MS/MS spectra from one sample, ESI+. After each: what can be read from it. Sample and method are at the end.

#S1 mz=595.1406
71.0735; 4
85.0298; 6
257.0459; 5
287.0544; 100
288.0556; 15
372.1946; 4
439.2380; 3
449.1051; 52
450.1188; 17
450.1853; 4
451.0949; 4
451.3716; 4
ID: Ion C30H27O13+, likely [M+H]+ of C30H26O13; structure open. Class: Flavonoids. (p = 0.72). Retention time: 314 s.
Peaks: 85.0298: C4H5O2+ | 257.0459: C14H9O5+ | 287.0544: C15H11O6+
Structure candidates for C30H26O13 [M+H]+, most likely first: Tiliroside, O=C(C=Cc1ccc(O)cc1)OCC1OC(Oc2c(-c3ccc(O)cc3)oc3cc(O)cc(O)c3c2=O)C(O)C(O)C1O: 0.10 | buddlenoid A, O=C(C=Cc1ccc(O)cc1)OCC1OC(Oc2cc(O)c3c(=O)c(O)c(-c4ccc(O)cc4)oc3c2)C(O)C(O)C1O: 0.05 | O=C(C=Cc1ccc(O)cc1)OCC1OC(Oc2cc3c(O)cc(=O)cc-3oc2-c2ccc(O)c(O)c2)C(O)C(O)C1O: 0.04 | 7-O-(4-Hydroxycinnamoyl) astragalin, O=C(C=Cc1ccc(O)cc1)Oc1cc(O)c2c(=O)c(OC3OC(CO)C(O)C(O)C3O)c(-c3ccc(O)cc3)oc2c1: 0.03 | not listed: 0.78

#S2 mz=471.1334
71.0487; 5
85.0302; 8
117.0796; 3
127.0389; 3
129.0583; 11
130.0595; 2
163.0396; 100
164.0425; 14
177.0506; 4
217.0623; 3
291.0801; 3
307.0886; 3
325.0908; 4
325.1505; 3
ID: Reads as metal adduct ion. (p = 0.58). Retention time: 370 s.

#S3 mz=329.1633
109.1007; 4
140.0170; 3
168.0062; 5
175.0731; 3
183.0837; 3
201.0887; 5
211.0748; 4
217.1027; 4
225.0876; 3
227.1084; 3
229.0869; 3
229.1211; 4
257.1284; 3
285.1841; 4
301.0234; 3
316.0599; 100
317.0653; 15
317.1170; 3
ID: Reads as metal adduct ion. (p = 0.53). Retention time: 589 s.

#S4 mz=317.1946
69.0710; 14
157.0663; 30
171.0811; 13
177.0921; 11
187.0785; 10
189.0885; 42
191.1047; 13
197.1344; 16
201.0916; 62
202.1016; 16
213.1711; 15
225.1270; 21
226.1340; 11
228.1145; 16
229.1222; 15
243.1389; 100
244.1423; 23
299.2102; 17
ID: Likely calcium adduct ion: CaC11H32N3O3Na+. (p = 0.64). Retention time: 716 s.

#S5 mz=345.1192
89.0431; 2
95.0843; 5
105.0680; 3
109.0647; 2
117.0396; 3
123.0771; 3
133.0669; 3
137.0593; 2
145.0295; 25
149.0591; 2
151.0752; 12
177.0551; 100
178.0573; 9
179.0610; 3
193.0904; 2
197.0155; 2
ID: Ion formula probably C15H21O9+. (p = 0.60). Retention time: 432 s.
Peaks: 95.0843: C7H11+ | 145.0295: C9H5O2+ | 151.0752: C9H11O2+ (loss of C6H10O7) | 177.0551: C10H9O3+ (loss of C5H12O6)
Structure candidates for C15H20O9 [M+H]+, most likely first: COc1cc(C=CC(=O)OC(O)C(O)C(O)C(O)CO)ccc1O (in silico): 0.17 | not listed: 0.83

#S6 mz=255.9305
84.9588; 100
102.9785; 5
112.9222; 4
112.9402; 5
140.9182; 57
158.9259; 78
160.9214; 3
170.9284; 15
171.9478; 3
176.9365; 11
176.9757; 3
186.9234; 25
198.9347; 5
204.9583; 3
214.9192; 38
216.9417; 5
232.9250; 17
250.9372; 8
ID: Reads as inorganic or metal-containing ion. (p = 0.80). Retention time: 41 s.

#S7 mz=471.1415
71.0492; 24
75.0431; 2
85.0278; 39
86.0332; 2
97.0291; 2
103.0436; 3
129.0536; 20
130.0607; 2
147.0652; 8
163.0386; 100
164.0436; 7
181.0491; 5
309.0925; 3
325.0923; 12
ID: Reads as metal adduct ion. (p = 0.58). Retention time: 360 s.

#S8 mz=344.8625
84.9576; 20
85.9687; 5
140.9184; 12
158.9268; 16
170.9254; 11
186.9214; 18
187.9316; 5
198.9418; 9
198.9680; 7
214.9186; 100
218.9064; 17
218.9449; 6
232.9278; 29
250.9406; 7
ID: Reads as inorganic or metal-containing ion. (p = 0.80). Retention time: 44 s.

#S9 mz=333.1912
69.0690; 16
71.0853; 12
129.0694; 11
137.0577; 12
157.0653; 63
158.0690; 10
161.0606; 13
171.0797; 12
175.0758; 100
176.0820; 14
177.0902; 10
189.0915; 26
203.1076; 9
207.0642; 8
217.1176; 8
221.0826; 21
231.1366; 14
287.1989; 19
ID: Likely calcium adduct ion: CaC15H33O5+. (p = 0.52). Retention time: 905 s.

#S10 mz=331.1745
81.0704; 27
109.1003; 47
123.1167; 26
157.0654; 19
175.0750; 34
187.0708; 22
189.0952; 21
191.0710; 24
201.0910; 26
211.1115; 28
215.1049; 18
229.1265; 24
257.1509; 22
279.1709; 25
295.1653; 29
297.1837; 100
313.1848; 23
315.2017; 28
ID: Ion formula probably C16H27O7+. A better scan would help confirm this. Much of the strong signal is not assigned to this ion. Retention time: 736 s.

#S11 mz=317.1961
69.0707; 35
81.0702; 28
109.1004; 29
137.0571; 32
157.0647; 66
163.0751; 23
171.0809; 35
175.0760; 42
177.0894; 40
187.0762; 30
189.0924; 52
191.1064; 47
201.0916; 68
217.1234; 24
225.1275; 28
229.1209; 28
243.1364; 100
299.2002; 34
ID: Likely calcium adduct ion: CaC11H32N3O3Na+. (p = 0.64). Retention time: 902 s.

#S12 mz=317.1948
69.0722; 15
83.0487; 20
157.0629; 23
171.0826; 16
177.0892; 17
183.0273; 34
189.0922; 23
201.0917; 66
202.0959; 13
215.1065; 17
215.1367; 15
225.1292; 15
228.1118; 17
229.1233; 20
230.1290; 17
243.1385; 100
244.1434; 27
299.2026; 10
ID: Likely calcium adduct ion: CaC11H32N3O3Na+. (p = 0.64). Retention time: 669 s.

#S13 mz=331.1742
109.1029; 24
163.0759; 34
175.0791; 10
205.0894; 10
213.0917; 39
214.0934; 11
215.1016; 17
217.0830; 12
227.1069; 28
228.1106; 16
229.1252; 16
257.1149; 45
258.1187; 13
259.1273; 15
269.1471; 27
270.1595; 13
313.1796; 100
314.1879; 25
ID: Likely calcium adduct ion: CaC14H31N2O2S+. (p = 0.60). Retention time: 791 s.

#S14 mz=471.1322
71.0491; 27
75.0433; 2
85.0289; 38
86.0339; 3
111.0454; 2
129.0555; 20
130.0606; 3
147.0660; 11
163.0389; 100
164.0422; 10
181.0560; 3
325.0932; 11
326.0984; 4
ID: Reads as metal adduct ion. (p = 0.58). Retention time: 347 s.

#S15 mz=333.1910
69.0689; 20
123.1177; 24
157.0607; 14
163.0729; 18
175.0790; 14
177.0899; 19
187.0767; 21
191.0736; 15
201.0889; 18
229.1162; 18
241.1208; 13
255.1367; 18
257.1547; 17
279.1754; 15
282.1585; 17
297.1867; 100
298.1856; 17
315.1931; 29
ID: Likely calcium adduct ion: CaC16H34O2Cl+. (p = 0.64). Retention time: 732 s.

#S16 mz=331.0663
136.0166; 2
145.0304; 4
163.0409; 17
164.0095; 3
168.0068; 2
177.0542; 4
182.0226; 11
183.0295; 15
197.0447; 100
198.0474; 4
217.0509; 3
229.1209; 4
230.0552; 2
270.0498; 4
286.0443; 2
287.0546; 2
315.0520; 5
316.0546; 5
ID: Reads as metal adduct ion. (p = 0.68). Retention time: 566 s.

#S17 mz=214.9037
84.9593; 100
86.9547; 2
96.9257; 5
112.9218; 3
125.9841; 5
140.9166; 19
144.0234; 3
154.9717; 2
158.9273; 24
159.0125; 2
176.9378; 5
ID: Reads as inorganic or metal-containing ion. (p = 0.80). Retention time: 39 s.

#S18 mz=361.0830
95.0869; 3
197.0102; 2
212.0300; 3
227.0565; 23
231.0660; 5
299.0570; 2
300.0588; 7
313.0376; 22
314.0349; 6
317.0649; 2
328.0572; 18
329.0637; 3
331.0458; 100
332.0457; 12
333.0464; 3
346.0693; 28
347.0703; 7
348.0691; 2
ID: Reads as metal adduct ion. (p = 0.64). Retention time: 624 s.

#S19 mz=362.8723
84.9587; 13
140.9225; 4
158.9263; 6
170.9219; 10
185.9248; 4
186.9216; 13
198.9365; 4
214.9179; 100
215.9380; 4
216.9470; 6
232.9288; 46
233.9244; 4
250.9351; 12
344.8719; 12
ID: Reads as inorganic or metal-containing ion. (p = 0.80). Retention time: 44 s.

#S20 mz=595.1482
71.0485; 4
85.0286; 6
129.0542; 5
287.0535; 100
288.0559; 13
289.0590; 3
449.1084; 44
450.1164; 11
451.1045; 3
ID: Ion C30H27O13+, likely [M+H]+ of C30H26O13; structure open. Class: Flavonoids. (p = 0.73). Retention time: 343 s.
Peaks: 71.0485: C4H7O+ | 85.0286: C4H5O2+ | 129.0542: C6H9O3+ | 287.0535: C15H11O6+ | 449.1084: C21H21O11+ (loss of C9H6O2)
Structure candidates for C30H26O13 [M+H]+, most likely first: Tiliroside, O=C(C=Cc1ccc(O)cc1)OCC1OC(Oc2c(-c3ccc(O)cc3)oc3cc(O)cc(O)c3c2=O)C(O)C(O)C1O: 0.10 | buddlenoid A, O=C(C=Cc1ccc(O)cc1)OCC1OC(Oc2cc(O)c3c(=O)c(O)c(-c4ccc(O)cc4)oc3c2)C(O)C(O)C1O: 0.05 | O=C(C=Cc1ccc(O)cc1)OCC1OC(Oc2cc3c(O)cc(=O)cc-3oc2-c2ccc(O)c(O)c2)C(O)C(O)C1O: 0.04 | 7-O-(4-Hydroxycinnamoyl) astragalin, O=C(C=Cc1ccc(O)cc1)Oc1cc(O)c2c(=O)c(OC3OC(CO)C(O)C(O)C3O)c(-c3ccc(O)cc3)oc2c1: 0.03 | not listed: 0.78

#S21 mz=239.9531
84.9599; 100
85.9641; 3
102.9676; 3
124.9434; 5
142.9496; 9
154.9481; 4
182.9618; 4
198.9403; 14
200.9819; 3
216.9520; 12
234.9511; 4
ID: Reads as inorganic or metal-containing ion. (p = 0.80). Retention time: 43 s.

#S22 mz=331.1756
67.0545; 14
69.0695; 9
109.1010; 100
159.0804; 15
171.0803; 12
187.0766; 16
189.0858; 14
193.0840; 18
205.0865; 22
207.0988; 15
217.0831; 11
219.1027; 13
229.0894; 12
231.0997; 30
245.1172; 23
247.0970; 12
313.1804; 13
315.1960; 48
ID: Reads as metal adduct ion. (p = 0.53). Retention time: 937 s.

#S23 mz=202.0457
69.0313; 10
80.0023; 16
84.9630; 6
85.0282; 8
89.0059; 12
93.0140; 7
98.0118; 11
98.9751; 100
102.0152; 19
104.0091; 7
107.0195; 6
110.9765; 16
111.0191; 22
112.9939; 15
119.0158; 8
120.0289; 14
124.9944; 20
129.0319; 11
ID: Likely calcium adduct ion: CaC6H14N2OS+. (p = 0.52). Retention time: 47 s.

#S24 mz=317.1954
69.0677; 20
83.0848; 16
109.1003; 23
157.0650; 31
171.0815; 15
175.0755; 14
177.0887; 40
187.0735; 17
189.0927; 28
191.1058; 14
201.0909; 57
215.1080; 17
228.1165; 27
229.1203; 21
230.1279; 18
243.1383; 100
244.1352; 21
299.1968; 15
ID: Likely calcium adduct ion: CaC14H33N2OS+. (p = 0.53). Retention time: 998 s.

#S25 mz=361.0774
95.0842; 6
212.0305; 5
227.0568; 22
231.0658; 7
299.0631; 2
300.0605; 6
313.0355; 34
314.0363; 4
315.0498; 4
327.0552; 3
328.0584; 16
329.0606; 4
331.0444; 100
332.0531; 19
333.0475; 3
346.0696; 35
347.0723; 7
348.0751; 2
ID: Reads as metal adduct ion. (p = 0.64). Retention time: 622 s.

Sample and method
Sample origin: Eremophila linearis
Acquired on: micrOTOF-Q II
Preparation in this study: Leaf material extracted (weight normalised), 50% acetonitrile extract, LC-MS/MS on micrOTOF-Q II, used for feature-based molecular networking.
Setting: eremean
Phylogenetic clade: h
Material: leaf extract
Dataset: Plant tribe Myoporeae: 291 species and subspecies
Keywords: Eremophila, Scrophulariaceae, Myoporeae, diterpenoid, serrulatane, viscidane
